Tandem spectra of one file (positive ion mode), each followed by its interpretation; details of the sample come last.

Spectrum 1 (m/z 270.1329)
70.0654	13	C4H8N+
84.0808	11	C5H10N+
85.0648	10	C5H9O+
86.0964	5	C5H12N+
140.0705	27	C7H10NO2+
151.0387	5	C8H7O3+
165.0544	10	C9H9O3+
183.0647	6	C9H11O4+
183.1494	8
193.0498	6	C10H9O4+
207.0652	6	C11H11O4+
211.1443	21
224.1278	26	C12H18NO3+
225.0744	7	C11H13O5+
225.1316	5
235.0597	7
253.0717	6
270.1329	100	C13H20NO5+ (precursor)
Annotation: Ion C13H20NO5+, likely [M+H]+ of C13H19NO5; structure open. This scan alone may not settle the call. (p = 0.73). Eluted at 1.0 min.

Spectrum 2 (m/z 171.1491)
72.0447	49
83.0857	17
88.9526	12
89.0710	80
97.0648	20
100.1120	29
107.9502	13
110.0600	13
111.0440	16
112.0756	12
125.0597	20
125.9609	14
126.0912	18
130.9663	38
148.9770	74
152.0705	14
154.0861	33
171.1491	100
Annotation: Ion C9H19N2O+, likely [M+H]+ of C9H18N2O; structure open. Eluted at 1.0 min.

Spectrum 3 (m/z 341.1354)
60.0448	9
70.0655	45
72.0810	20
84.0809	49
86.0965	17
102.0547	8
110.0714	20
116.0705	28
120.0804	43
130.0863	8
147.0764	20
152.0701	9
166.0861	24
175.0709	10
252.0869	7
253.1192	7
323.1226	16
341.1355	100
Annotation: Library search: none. Tentative formulas, best first: C15H21N2O7+, score 0.37. By mass alone: 120.0804 C8H10N+, 116.0705 C5H10NO2+, 102.0547 C4H8NO2+, 86.0965 C5H12N+, 84.0809 C5H10N+, 72.0810 C4H10N+, 70.0655 C4H8N+, 60.0448 C2H6NO+. Often a marker: 120.0804 (phenylalanine immonium), 86.0965 (leucine or isoleucine immonium), 84.0809 (lysine or pipecolate immonium); isomers are possible. Eluted at 1.0 min.

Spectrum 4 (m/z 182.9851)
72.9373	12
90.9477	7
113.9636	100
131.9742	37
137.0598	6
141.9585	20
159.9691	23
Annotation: Reads as inorganic or metal-containing ion. (p = 0.80). Eluted at 1.1 min.

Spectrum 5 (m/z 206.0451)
84.0808	9
91.0543	5	C7H7+
105.0700	5
108.0443	26	C6H6NO+
119.0855	9
120.0806	5
129.0548	12
146.0596	6
147.0442	6	C9H7O2+
147.0804	13
161.0597	8
163.9403	7
178.0498	97	C9H8NO3+
179.0531	11
206.0447	100	C10H8NO4+ (precursor)
Annotation: [M+H]+ of C10H7NO4, probably xanthurenic acid, O=C(O)c1cc(O)c2cccc(O)c2n1. (p = 0.86). Eluted at 1.1 min.
Possible structures for C10H7NO4 [M+H]+ (probability): xanthurenic acid, O=C(O)c1cc(O)c2cccc(O)c2n1 (0.86) | something else (0.14)

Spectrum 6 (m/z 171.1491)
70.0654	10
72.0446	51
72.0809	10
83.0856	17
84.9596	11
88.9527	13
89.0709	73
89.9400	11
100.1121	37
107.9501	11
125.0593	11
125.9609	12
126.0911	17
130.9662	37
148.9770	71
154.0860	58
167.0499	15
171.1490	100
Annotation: Ion formula C9H19N2O+; adduct and structure open. This scan alone may not settle the call. Eluted at 1.2 min.

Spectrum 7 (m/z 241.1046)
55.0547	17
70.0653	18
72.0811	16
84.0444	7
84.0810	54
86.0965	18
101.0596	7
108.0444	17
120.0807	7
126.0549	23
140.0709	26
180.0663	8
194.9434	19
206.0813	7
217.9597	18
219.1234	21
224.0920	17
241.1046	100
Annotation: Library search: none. No confident formula. By mass alone: 120.0807 C8H10N+, 86.0965 C5H12N+, 84.0810 C5H10N+, 84.0444 C4H6NO+, 72.0811 C4H10N+, 70.0653 C4H8N+, 55.0547 C4H7+. Often a marker: 86.0965 (leucine or isoleucine immonium), 84.0810 (lysine or pipecolate immonium), 70.0653 (proline immonium); isomers are possible. Eluted at 1.2 min.

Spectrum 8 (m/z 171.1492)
55.0547	8	C4H7+
70.0655	8	C4H8N+
72.0447	51	C3H6NO+
83.0858	13	C6H11+
84.9597	9
88.9526	12
89.0710	80	C3H9N2O+
89.9400	12
100.1122	42	C6H14N+
107.9505	14
125.9607	13
126.0913	11	C7H12NO+
130.0607	10
130.9665	33
142.1465	10
148.9770	70
154.0861	10
171.1493	100	C9H19N2O+ (precursor)
Annotation: Ion C9H19N2O+, likely [M+H]+ of C9H18N2O; structure open. (p = 0.81). Eluted at 1.3 min.

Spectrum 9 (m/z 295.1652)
70.0655	11	C4H8N+
72.0811	10	C4H10N+
84.0809	17	C5H10N+
86.0965	100	C5H12N+
100.0757	13	C5H10NO+
108.0440	4	C6H6NO+
116.0706	5	C5H10NO2+
120.0810	12	C8H10N+
136.0757	8	C8H10NO+
162.0547	12	C9H8NO2+
165.0541	5	C9H9O3+
166.0860	13	C9H12NO2+
182.0812	12	C9H12NO3+
201.1243	6	C9H17N2O3+
206.1178	6	C12H16NO2+
279.1342	6	C14H19N2O4+
295.1645	10	C15H23N2O4+ (precursor)
Annotation: Likely H-Leu-Tyr-OH, CC(C)CC(N)C(=O)NC(Cc1ccc(O)cc1)C(=O)O or a close isomer (C15H22N2O4, [M+H]+). Class: Carboxylic acids and derivatives. (p = 0.79). Eluted at 1.3 min.
Possible structures for C15H22N2O4 [M+H]+ (probability): H-Leu-Tyr-OH, CC(C)CC(N)C(=O)NC(Cc1ccc(O)cc1)C(=O)O (0.31) | Ile-Tyr, CCC(C)C(N)C(=O)NC(Cc1ccc(O)cc1)C(=O)O (0.09) | something else (0.60)

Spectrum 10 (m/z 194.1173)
58.0656	15	C3H8N+
70.0653	3	C4H8N+
72.0810	3	C4H10N+
84.0809	2	C5H10N+
89.0598	3
93.0696	2	C7H9+
95.0489	2	C6H7O+
107.0490	3	C7H7O+
121.0284	2	C7H5O2+
133.1011	3
135.0440	46	C8H7O2+
136.0476	4
139.1226	3
145.0282	5
149.0599	3	C9H9O2+
170.9730	3
177.0546	15
194.1174	100	C11H16NO2+ (precursor)
Annotation: Ion formula probably C11H16NO2+. (p = 0.79). Eluted at 1.4 min.
Possible structures for C11H16NO2 [M]+ (probability): (4-carboxyphenyl)methyl-trimethylazanium, C[N+](C)(C)Cc1ccc(C(=O)O)cc1 (0.16) | something else (0.84)

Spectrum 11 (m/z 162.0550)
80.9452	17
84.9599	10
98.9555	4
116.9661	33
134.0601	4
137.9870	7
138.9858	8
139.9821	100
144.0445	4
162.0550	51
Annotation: Ion formula probably C9H8NO2+. Possibly formed in the source. Much of the strong signal is not assigned to this ion. Eluted at 1.5 min.

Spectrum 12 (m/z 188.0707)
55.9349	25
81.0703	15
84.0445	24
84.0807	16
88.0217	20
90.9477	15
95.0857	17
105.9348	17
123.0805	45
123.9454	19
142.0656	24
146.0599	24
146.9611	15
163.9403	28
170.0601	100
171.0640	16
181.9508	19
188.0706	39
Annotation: Ion formula C11H10NO2+; adduct and structure open. Possibly formed in the source. Much of the strong signal is not assigned to this ion. Eluted at 1.5 min.

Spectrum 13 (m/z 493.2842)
70.0653	28	C4H8N+
72.0810	14	C4H10N+
84.0808	35	C5H10N+
86.0964	14	C5H12N+
98.0965	8	C6H12N+
112.1123	29	C7H14N+
116.0702	22	C5H10NO2+
127.0389	6	C6H7O3+
129.1383	17	C7H17N2+
130.0863	7	C6H12NO2+
136.0754	6	C8H10NO+
147.1126	6	C6H15N2O2+
155.1177	18	C8H15N2O+
198.1602	6	C10H20N3O+
212.1760	7	C11H22N3O+
265.0862	8	C17H13O3+
464.2518	7	C27H34N3O4+
493.2826	100	C28H37N4O4+ (precursor)
Annotation: [M+H]+ of C28H36N4O4; a weak lead is O=C1C2c3cc(ccc3OC2c2ccc(O)cc2)C2CC(O)=NCCCN1CCCCNCCCN2 or something close to it. (p = 0.52). Eluted at 1.5 min.
Possible structures for C28H36N4O4 [M+H]+ (probability): O=C1C2c3cc(ccc3OC2c2ccc(O)cc2)C2CC(O)=NCCCN1CCCCNCCCN2 (0.41) | O=C1CC2NCCCNCCCCN(CCCN1)C(=O)C=Cc1ccc(O)c(c1)Oc1ccc2cc1 (0.09) | O=C1CC2NCCCNCCCCN(CCCN1)C(=O)C1c3c(cccc32)OC1c1ccc(O)cc1 (0.06) | something else (0.44)

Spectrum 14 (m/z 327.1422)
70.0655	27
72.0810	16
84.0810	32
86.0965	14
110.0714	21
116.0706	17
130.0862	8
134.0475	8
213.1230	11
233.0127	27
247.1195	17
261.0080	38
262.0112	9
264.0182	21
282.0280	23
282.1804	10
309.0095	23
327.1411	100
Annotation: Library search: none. No confident formula. By mass alone: 116.0706 C5H10NO2+, 86.0965 C5H12N+, 84.0810 C5H10N+, 72.0810 C4H10N+, 70.0655 C4H8N+. Often a marker: 86.0965 (leucine or isoleucine immonium), 84.0810 (lysine or pipecolate immonium), 70.0655 (proline immonium); isomers are possible. Eluted at 1.5 min.

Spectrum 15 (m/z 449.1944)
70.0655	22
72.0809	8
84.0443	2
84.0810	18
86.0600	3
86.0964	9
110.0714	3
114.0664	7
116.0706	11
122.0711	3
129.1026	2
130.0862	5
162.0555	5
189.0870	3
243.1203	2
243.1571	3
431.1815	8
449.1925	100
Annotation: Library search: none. No confident formula. By mass alone: 129.1026 C6H13N2O+, 116.0706 C5H10NO2+, 86.0964 C5H12N+, 86.0600 C4H8NO+, 84.0810 C5H10N+, 84.0443 C4H6NO+, 72.0809 C4H10N+, 70.0655 C4H8N+. Often a marker: 86.0964 (leucine or isoleucine immonium), 84.0810 (lysine or pipecolate immonium), 70.0655 (proline immonium); isomers are possible. Eluted at 1.6 min.

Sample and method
Species: Mus musculus
MS platform: Q Exactive
Preparation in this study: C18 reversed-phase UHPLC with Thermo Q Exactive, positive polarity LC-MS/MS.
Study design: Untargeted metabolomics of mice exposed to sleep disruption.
Strain: C57BL/6N
Treatment: sleep disruption (group not specified)
Method: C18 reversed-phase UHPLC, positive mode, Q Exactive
Study: ONR MouseStudy
